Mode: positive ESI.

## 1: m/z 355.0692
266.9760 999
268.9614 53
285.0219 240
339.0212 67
Likely siloxane background ion. This scan alone may not settle the call. Estimated probability 0.93. Elutes at 17.0 min.

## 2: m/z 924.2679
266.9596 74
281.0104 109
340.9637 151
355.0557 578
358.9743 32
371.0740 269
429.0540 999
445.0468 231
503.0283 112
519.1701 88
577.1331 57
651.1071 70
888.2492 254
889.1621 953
Likely siloxane background ion. This scan alone may not settle the call. Estimated probability 0.93. Elutes at 17.3 min.

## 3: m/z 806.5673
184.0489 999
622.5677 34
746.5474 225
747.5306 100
Likely formula C46H80NO8P ([M+H]+, ion C46H81NO8P+). This scan alone may not settle the call. Estimated probability 0.73. Elutes at 17.4 min.
Peak assignments: 746.5474 = C44H77NO6P+ loss of C2H4O2 | 747.5306 = C44H76O7P+ loss of C2H5NO

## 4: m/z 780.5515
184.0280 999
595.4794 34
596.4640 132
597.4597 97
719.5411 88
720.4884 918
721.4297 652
Likely formula C44H78NO8P ([M+H]+, ion C44H79NO8P+). Much of the strong signal is not assigned to this ion. Elutes at 17.7 min.

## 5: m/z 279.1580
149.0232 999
Likely formula C16H22O4 ([M+H]+, ion C16H23O4+). Class: Benzene and substituted derivatives. Estimated probability 0.86. Elutes at 18.0 min.
Ranked candidates for C16H22O4 [M+H]+: Diisobutyl phthalate, CC(C)COC(=O)c1ccccc1C(=O)OCC(C)C (0.09) | Dibutyl phthalate, CCCCOC(=O)c1ccccc1C(=O)OCCCC (0.09) | Octyl hydrogen phthalate, CCCCCCCCOC(=O)c1ccccc1C(=O)O (0.07) | not listed (0.75)
Peak assignments: 149.0232 = C8H5O3+

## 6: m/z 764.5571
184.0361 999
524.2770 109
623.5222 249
Tentative composition C44H79NO7P+. Estimated probability 0.51. Elutes at 18.3 min.
Peak assignments: 184.0361 = C4H11NO5P+ | 524.2770 = C27H43NO7P+

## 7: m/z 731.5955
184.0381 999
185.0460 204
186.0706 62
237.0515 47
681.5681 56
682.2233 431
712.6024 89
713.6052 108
Tentative composition C41H82N2O6P+. What was isolated is the M+2 isotope of that ion. Elutes at 18.4 min.

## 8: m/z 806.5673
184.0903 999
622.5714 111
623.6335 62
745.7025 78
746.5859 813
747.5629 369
Tentative composition C46H81NO8P+. Elutes at 18.4 min.

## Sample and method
Species: Homo sapiens
Study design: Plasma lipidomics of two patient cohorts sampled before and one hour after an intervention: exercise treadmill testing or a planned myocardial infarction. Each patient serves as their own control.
Run details: method: LC-MS positive mode, Orbitrap Velos, CSH column; material: plasma; extract: modified Folch chloroform/methanol
Project: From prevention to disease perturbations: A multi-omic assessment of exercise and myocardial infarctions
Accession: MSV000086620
